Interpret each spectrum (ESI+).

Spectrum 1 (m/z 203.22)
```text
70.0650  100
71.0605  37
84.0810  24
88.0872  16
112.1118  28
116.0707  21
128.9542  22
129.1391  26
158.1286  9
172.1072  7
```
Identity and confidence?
Formula: undetermined. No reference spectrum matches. RT 1042 s.

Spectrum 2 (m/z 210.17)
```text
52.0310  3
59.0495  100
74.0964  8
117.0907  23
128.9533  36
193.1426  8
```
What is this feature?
Fragments with one fitting formula: 74.0964 C4H12N+. Formula: undetermined. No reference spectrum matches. RT 1043 s.

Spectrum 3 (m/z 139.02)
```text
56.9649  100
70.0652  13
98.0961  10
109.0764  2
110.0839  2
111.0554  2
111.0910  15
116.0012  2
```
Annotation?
Formula: undetermined. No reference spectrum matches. RT 1043 s.

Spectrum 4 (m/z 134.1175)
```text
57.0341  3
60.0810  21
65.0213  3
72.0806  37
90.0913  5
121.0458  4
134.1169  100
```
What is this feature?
Fragments with one fitting formula: 90.0913 C4H12NO+, 72.0806 C4H10N+, 60.0810 C3H10N+. Formula: undetermined. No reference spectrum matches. RT 1044 s.

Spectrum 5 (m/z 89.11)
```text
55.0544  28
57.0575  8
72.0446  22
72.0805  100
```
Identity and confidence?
Formula: undetermined. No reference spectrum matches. RT 1045 s.

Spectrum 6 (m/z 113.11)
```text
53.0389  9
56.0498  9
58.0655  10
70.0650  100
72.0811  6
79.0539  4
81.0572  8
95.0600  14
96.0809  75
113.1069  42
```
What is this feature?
Formula: undetermined. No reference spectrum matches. RT 1048 s.

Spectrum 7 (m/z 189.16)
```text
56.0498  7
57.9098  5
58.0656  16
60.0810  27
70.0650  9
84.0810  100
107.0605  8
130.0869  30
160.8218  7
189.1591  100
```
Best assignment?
Fragments with one fitting formula: 84.0810 C5H10N+, 70.0650 C4H8N+, 60.0810 C3H10N+, 58.0656 C3H8N+, 56.0498 C3H6N+. Often a marker: 84.0810 (lysine or pipecolate immonium); isomers are possible. Formula: undetermined. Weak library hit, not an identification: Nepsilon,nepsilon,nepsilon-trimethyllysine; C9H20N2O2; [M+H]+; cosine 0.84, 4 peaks. RT 1049 s.

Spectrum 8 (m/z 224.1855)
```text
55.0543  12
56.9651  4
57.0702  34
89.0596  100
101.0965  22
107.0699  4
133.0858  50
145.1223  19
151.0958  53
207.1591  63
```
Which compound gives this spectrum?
Formula: undetermined. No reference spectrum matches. RT 1052 s.

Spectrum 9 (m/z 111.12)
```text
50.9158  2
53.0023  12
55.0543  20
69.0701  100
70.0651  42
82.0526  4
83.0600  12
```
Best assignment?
Formula: undetermined. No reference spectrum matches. RT 1053 s.

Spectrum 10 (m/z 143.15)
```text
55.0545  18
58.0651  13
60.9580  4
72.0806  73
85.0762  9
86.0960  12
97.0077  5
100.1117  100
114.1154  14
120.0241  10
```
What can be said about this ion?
The ion at 72.0806 would be the monomer if this is a proton-bound dimer. Formula: undetermined. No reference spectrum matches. RT 1053 s.

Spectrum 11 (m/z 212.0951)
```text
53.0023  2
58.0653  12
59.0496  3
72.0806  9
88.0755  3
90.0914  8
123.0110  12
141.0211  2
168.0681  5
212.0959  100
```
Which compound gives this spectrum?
Fragments with one fitting formula: 90.0914 C4H12NO+, 88.0755 C4H10NO+, 72.0806 C4H10N+, 59.0496 C3H7O+, 58.0653 C3H8N+. Formula: undetermined. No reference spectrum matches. RT 1054 s.

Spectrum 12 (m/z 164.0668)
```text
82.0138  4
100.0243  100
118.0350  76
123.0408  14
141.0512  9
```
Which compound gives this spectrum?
Reads as magnesium adduct ion (MgC6H10N3O+). RT 1055 s.

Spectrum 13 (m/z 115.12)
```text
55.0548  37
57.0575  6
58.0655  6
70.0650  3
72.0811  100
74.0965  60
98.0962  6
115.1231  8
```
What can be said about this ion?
Formula: undetermined. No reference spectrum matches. RT 1057 s.

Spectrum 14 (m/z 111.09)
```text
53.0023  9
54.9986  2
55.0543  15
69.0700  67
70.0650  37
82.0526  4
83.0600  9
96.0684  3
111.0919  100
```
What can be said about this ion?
Fragments with one fitting formula: 83.0600 C4H7N2+, 70.0650 C4H8N+, 69.0700 C5H9+, 55.0543 C4H7+. Often a marker: 70.0650 (proline immonium); isomers are possible. Formula: undetermined. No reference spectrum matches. RT 1057 s.

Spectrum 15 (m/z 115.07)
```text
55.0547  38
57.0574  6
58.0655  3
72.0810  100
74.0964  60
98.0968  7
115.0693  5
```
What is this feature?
Formula: undetermined. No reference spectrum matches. RT 1058 s.

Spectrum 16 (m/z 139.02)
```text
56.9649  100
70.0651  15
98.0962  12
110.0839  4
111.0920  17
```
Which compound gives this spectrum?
Formula: undetermined. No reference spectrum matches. RT 1059 s.

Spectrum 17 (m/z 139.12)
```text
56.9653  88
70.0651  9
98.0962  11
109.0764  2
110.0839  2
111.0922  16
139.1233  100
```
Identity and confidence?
Formula: undetermined. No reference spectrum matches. RT 1059 s.

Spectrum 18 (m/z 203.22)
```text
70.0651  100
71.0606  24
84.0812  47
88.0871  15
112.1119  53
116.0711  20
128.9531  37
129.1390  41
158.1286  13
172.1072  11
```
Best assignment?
Formula: undetermined. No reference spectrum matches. RT 1060 s.

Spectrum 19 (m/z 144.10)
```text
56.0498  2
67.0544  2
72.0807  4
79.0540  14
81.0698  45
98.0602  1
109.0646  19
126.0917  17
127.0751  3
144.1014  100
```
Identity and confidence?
Fragments with one fitting formula: 127.0751 C7H11O2+, 81.0698 C6H9+, 72.0807 C4H10N+. Formula: undetermined. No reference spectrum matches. RT 1060 s.

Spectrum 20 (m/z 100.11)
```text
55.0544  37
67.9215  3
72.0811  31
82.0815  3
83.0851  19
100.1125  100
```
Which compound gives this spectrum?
Fragments with one fitting formula: 83.0851 C6H11+. Formula: undetermined. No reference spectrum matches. RT 1061 s.

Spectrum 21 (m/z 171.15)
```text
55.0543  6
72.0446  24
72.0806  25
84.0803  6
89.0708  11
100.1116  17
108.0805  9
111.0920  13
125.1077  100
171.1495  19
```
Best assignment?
Fragments with one fitting formula: 125.1077 C7H13N2+, 111.0920 C6H11N2+, 89.0708 C3H9N2O+, 72.0806 C4H10N+, 72.0446 C3H6NO+, 55.0543 C4H7+. Formula: undetermined. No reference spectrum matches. RT 1061 s.

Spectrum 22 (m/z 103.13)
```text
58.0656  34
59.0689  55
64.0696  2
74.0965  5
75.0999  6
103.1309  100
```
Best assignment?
Formula: undetermined. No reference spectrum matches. RT 1062 s.

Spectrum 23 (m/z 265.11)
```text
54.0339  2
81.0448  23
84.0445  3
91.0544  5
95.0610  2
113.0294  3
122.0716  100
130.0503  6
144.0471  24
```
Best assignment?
Fragments with one fitting formula: 91.0544 C7H7+, 81.0448 C4H5N2+. Formula: undetermined. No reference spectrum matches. RT 1064 s.

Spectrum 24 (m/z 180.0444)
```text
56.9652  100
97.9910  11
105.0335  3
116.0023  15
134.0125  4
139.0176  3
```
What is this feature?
Reads as calcium adduct ion (CaC6H10N3O+). RT 1067 s.

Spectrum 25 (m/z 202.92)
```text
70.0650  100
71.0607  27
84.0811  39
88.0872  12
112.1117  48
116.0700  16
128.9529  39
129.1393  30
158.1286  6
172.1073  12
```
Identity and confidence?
Formula: undetermined. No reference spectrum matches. RT 1068 s.

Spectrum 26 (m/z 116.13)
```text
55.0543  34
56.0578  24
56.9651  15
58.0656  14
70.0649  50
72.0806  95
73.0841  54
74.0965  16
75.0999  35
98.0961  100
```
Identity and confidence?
Fragments with one fitting formula: 74.0965 C4H12N+, 72.0806 C4H10N+, 58.0656 C3H8N+. Formula: undetermined. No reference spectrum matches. RT 1068 s.

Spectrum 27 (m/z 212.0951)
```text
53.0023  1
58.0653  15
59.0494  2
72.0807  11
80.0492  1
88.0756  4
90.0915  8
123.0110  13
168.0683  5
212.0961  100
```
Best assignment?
Fragments with one fitting formula: 90.0915 C4H12NO+, 88.0756 C4H10NO+, 80.0492 C5H6N+, 72.0807 C4H10N+, 59.0494 C3H7O+, 58.0653 C3H8N+. Formula: undetermined. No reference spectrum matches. RT 1070 s.

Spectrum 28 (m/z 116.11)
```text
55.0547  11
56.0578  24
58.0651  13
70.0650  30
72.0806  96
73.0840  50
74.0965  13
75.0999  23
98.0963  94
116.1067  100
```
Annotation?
Formula: undetermined. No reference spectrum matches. RT 1070 s.

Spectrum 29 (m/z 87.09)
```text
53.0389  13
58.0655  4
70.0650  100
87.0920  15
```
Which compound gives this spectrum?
Fragments with one fitting formula: 70.0650 C4H8N+. Often a marker: 70.0650 (proline immonium); isomers are possible. Formula: undetermined. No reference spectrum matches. RT 1071 s.

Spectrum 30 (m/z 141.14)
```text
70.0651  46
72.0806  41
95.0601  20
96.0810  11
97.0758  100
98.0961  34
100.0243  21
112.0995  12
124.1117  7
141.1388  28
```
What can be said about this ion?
Fragments with one fitting formula: 124.1117 C8H14N+, 98.0961 C6H12N+, 97.0758 C5H9N2+, 96.0810 C6H10N+, 72.0806 C4H10N+, 70.0651 C4H8N+. Often a marker: 70.0651 (proline immonium); isomers are possible. Formula: undetermined. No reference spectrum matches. RT 1072 s.

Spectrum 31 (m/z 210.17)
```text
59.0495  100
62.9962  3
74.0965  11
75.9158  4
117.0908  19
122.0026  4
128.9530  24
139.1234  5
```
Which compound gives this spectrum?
Fragments with one fitting formula: 139.1234 C8H15N2+, 74.0965 C4H12N+. Formula: undetermined. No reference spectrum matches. RT 1074 s.

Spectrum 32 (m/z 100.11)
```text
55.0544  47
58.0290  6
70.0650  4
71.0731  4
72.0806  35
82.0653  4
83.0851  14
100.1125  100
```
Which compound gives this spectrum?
Fragments with one fitting formula: 83.0851 C6H11+, 72.0806 C4H10N+, 70.0650 C4H8N+. Formula: undetermined. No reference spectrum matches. RT 1076 s.

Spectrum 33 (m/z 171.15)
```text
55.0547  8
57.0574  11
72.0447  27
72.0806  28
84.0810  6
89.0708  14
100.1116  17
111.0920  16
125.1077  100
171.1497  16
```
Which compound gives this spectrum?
Fragments with one fitting formula: 125.1077 C7H13N2+, 111.0920 C6H11N2+, 89.0708 C3H9N2O+, 84.0810 C5H10N+, 72.0806 C4H10N+, 72.0447 C3H6NO+, 55.0547 C4H7+. Formula: undetermined. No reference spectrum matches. RT 1078 s.

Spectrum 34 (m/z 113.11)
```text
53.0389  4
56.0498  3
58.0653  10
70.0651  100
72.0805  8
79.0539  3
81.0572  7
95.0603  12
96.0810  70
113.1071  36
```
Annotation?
Formula: undetermined. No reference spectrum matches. RT 1079 s.

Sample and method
Species: Homo sapiens
MS platform: Q Exactive
Clinical group: resistant hypertension patients
Smoking: NonSmoker
Method: pHILIC, Q Exactive, positive mode MS/MS
Material: urine
Extract: chloroform/methanol/water (1:3:1)
Study: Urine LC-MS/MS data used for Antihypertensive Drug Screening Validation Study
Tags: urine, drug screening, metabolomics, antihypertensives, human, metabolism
